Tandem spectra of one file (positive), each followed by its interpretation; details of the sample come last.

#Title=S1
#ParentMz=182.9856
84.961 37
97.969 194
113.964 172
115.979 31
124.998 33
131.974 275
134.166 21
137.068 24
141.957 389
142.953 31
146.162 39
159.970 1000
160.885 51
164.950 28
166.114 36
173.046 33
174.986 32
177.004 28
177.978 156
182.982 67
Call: Reads as inorganic or metal-containing ion. RT = 1.1 min

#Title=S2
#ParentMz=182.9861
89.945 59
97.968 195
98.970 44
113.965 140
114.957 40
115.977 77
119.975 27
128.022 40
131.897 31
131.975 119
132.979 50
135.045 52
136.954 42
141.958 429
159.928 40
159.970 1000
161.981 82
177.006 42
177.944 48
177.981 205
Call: Reads as inorganic or metal-containing ion. RT = 1.1 min

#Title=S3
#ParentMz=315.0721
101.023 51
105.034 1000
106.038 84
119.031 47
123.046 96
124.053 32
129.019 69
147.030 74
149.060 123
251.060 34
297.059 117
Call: Tentatively 2-benzoyloxy-3,4,5-trihydroxyhexanedioic acid, O=C(OC(C(=O)O)C(O)C(O)C(O)C(=O)O)c1ccccc1 (C13H14O9, [M+H]+). RT = 1.1 min.
Fragment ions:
- m/z 101.023 C4H5O3+
- m/z 105.034 C7H5O+
- m/z 129.019 C5H5O4+ (C8H10O5 lost)
- m/z 147.030 C5H7O5+ (C8H8O4 lost)
- m/z 149.060 C9H9O2+ (C4H6O7 lost)
Chance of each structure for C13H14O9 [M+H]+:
- 2-benzoyloxy-3,4,5-trihydroxyhexanedioic acid, O=C(OC(C(=O)O)C(O)C(O)C(O)C(=O)O)c1ccccc1 0.64
- something else 0.36

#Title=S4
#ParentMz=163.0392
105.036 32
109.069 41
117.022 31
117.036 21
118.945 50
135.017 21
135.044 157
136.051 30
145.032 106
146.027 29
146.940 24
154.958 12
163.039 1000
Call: Ion C9H7O3+, likely [M+H]+ of C9H6O3; structure open. RT = 1.1 min

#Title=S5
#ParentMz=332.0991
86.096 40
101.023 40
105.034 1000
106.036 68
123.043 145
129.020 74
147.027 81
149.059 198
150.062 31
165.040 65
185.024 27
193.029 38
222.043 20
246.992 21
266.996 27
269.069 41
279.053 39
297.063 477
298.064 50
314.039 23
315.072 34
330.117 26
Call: Ion C13H18NO9+, likely [M+NH4]+ of C13H14O9; structure open. This scan alone may not settle the call. RT = 1.1 min.
Fragment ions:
- m/z 105.034 C7H5O+
- m/z 149.059 C9H9O2+ (C4H9NO7 lost)
- m/z 165.040 C5H9O6+ (C8H9NO3 lost)
Chance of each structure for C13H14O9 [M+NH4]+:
- 2-benzoyloxy-3,4,5-trihydroxyhexanedioic acid, O=C(OC(C(=O)O)C(O)C(O)C(O)C(=O)O)c1ccccc1 0.28
- something else 0.72

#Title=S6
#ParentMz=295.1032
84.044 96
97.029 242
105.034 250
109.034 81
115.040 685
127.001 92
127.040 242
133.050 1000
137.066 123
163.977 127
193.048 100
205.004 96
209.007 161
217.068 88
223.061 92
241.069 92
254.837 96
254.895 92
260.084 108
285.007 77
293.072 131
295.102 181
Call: Ion C11H19O9+, likely [M+H]+ of C11H18O9; structure open. RT = 1.2 min.
Fragment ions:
- m/z 97.029 C5H5O2+ (C6H14O7 lost)
- m/z 105.034 C7H5O+ (C4H14O8 lost)
- m/z 127.040 C6H7O3+ (C5H12O6 lost)
- m/z 133.050 C5H9O4+ (C6H10O5 lost)
- m/z 223.061 C11H11O5+ (H8O4 lost)
- m/z 295.102 precursor

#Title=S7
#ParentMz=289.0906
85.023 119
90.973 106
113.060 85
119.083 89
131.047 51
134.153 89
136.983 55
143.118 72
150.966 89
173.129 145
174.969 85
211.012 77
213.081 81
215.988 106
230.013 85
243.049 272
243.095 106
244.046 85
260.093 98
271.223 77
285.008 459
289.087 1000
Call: Losses from the precursor: C2H6O to 243.049. By mass alone: 113.060 C6H9O2+. RT = 1.1 min

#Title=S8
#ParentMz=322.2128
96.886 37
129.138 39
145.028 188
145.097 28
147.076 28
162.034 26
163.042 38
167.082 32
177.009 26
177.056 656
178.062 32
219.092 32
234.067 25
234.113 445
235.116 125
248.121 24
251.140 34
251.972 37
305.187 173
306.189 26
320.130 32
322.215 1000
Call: Ion C17H28N3O3+, likely [M+H]+ of C17H27N3O3; structure open. RT = 1.2 min.
Fragment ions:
- m/z 129.138 C7H17N2+ (C10H11NO3 lost)
- m/z 145.028 C9H5O2+ (C8H23N3O lost)
- m/z 145.097 C6H13N2O2+ (C11H15NO lost)
- m/z 147.076 C5H11N2O3+ (C12H17N lost)
- m/z 167.082 C8H11N2O2+ (C9H17NO lost)
- m/z 234.113 C13H16NO3+ (C4H12N2 lost)
- m/z 251.140 C13H19N2O3+ (C4H9N lost)
- m/z 305.187 C17H25N2O3+ (NH3 lost)
- m/z 322.215 precursor
Chance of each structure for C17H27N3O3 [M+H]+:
- COc1cc(C=CC(=O)NCCCNCCCCN)ccc1O (in silico) 0.18
- COc1cc(C=CC(=O)NCCCCNCCCN)ccc1O 0.15
- something else 0.67

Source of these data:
Species: Citrus sinensis
Instrument: maXis 4G
Preparation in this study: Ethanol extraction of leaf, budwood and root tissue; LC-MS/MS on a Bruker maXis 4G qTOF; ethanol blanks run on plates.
Disease rating: 2
Health: Survivor
Material: Budwood
Strain: Ruby Red scion
Setting: orchard grove
Genotype: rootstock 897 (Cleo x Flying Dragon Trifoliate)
Extract: ethanol
Title: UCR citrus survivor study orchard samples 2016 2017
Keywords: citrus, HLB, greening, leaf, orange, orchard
